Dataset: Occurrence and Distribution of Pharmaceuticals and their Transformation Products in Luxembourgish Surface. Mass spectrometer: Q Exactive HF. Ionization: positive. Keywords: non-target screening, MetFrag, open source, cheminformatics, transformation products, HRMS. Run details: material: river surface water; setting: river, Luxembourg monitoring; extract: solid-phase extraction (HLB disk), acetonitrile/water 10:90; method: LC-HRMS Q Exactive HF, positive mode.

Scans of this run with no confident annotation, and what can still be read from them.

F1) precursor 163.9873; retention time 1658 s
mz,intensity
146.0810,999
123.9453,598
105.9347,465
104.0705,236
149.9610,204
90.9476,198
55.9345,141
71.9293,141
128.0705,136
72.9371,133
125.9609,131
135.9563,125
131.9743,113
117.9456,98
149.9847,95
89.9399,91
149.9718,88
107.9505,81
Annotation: Reads as inorganic or metal-containing ion. (p = 0.80)

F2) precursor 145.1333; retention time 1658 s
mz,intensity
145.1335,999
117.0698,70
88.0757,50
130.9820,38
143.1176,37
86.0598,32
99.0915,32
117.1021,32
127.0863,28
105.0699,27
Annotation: Likely formula C7H16N2O ([M+H]+, ion C7H17N2O+).

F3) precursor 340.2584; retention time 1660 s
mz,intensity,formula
322.2482,999,C18H32N3O2+ loss of H2O
340.2587,687,C18H34N3O3+ precursor
209.1647,258,C12H21N2O+ loss of C6H13NO2
227.1752,178,C12H23N2O2+ loss of C6H11NO
114.0912,60,C6H12NO+
96.0807,53,C6H10N+
226.1913,26,
267.9934,20,
113.1074,14,
Annotation: [M+H]+ of C18H33N3O3, probably O=C1CCCCCNC(=O)CCCCCNC(=O)CCCCCN1. Class: Lactams. (p = 0.75).
Candidates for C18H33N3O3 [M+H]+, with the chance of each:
O=C1CCCCCNC(=O)CCCCCNC(=O)CCCCCN1 75%
something else 25%
